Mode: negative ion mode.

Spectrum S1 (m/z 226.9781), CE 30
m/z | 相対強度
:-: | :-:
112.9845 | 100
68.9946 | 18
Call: Reads as inorganic or metal-containing ion. This scan alone may not settle the call. Observed at 1445 s.

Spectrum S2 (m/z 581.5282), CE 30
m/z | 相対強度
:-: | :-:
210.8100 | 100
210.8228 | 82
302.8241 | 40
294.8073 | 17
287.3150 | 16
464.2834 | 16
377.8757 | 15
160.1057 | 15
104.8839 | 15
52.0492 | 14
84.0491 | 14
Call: Reads as inorganic or metal-containing ion. Observed at 1457 s.

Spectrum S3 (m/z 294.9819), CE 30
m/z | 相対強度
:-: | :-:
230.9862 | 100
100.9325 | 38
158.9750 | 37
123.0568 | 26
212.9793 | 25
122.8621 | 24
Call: Reads as inorganic or metal-containing ion. Observed at 1455 s.

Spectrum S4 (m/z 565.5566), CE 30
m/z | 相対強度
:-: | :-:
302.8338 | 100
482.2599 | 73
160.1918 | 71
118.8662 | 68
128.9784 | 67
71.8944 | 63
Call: Reads as inorganic or metal-containing ion. Observed at 1442 s.

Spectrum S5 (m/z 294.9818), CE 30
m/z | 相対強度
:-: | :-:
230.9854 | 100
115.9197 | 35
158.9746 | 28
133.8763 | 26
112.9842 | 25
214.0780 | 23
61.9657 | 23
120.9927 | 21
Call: Reads as inorganic or metal-containing ion. Observed at 1426 s.

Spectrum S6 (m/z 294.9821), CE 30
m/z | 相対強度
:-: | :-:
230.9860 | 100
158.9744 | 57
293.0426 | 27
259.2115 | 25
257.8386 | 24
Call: Reads as inorganic or metal-containing ion. Observed at 1487 s.

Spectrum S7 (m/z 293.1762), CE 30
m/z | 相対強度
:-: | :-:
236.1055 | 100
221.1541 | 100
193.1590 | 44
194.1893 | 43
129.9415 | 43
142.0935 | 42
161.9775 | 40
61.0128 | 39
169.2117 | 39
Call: Composition C17H25O4-; not identified further. Much of the strong signal is not assigned to this ion. Observed at 1445 s.

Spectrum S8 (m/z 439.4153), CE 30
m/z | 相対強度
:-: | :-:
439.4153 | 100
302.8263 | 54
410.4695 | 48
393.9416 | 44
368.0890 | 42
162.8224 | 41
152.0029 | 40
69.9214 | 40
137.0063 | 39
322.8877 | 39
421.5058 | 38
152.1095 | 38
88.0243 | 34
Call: Best ion formula, uncertain: C28H55O3-. This scan alone may not settle the call. Much of the strong signal is not assigned to this ion. Observed at 1482 s.

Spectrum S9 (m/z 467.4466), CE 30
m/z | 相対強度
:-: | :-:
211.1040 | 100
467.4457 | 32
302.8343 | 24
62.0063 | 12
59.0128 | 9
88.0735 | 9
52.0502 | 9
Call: Best ion formula, uncertain: C30H59O3-. This scan alone may not settle the call. Much of the strong signal is not assigned to this ion. Observed at 1419 s.

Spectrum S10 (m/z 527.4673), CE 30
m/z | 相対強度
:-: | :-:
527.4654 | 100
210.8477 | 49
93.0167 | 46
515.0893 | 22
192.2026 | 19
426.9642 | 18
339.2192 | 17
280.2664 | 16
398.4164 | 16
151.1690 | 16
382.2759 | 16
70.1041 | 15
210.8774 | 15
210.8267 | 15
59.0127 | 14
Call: Best ion formula, uncertain: C32H63O5-. Another ion of the same compound would help confirm this. Much of the strong signal is not assigned to this ion. Observed at 1405 s.

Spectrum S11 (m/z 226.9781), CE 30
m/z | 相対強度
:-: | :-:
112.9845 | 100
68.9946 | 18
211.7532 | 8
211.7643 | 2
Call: Best ion formula, uncertain: C4HF6O4-. Observed at 1415 s.
Assigned peaks: 112.9845 C2F3O2- loss of C2HF3O2

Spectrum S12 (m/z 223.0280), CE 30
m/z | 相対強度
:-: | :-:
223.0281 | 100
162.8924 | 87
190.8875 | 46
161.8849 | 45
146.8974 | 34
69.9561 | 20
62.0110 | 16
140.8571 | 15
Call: Reads as inorganic or metal-containing ion. The spectrum may be mixed. Observed at 1488 s.

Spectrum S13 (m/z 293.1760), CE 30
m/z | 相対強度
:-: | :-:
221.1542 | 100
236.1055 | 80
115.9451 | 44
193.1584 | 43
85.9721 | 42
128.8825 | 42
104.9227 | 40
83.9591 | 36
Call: C17H25O4-; most likely C17H26O4 as [M-H]-. No structure assigned. Observed at 1412 s.

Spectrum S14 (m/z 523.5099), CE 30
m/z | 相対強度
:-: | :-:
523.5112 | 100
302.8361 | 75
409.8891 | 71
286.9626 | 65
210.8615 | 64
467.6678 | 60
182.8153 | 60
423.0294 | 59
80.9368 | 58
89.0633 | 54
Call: Reads as inorganic or metal-containing ion. Observed at 1435 s.

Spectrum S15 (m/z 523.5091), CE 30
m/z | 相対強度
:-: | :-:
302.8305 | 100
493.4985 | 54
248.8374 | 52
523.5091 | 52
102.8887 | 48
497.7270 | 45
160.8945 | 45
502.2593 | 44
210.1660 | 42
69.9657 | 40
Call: Reads as inorganic or metal-containing ion. Observed at 1466 s.

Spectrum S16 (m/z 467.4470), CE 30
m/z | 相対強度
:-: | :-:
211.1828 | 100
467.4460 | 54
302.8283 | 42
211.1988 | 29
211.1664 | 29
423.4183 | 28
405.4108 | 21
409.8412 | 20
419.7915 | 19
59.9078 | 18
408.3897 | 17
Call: Best ion formula, uncertain: C30H59O3-. Much of the strong signal is not assigned to this ion. Observed at 1460 s.

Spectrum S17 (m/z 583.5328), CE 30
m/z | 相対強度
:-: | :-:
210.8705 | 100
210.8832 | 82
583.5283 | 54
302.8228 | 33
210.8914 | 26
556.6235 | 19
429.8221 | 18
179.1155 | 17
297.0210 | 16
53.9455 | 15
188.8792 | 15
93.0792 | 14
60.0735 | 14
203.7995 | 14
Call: Reads as inorganic or metal-containing ion. Observed at 1435 s.

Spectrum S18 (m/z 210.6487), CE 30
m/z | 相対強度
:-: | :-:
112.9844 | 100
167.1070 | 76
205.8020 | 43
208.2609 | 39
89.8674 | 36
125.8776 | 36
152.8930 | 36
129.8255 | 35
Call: Reads as inorganic or metal-containing ion. The spectrum may be mixed. Observed at 1404 s.

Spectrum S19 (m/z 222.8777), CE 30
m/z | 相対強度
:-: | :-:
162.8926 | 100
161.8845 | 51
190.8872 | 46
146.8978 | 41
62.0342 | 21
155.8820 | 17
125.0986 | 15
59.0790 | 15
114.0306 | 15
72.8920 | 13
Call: Reads as inorganic or metal-containing ion. Observed at 1402 s.

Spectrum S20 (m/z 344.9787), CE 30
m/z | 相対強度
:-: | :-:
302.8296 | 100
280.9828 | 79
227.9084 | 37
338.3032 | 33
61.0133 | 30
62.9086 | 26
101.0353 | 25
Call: Reads as inorganic or metal-containing ion. Observed at 1452 s.

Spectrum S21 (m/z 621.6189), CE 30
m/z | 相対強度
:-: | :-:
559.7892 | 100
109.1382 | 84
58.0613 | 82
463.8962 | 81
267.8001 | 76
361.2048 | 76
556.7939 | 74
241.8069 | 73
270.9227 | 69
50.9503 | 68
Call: Reads as inorganic or metal-containing ion. Observed at 1402 s.

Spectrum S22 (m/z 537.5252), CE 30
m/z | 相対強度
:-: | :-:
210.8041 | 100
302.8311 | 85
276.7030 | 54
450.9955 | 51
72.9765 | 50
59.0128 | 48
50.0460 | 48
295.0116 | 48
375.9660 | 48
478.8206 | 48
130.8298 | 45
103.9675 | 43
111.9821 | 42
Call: Reads as inorganic or metal-containing ion. Observed at 1436 s.

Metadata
Instrument: Thermo Q Exactive HF-X Orbitrap
Run type: pooled QC
Method: data-dependent MS2, negative mode
Sample: chromatography: Reversed phase; Thermo Accucore C30 (150 x 2.1mm,2.6um); material: Hep3B Cells
Project: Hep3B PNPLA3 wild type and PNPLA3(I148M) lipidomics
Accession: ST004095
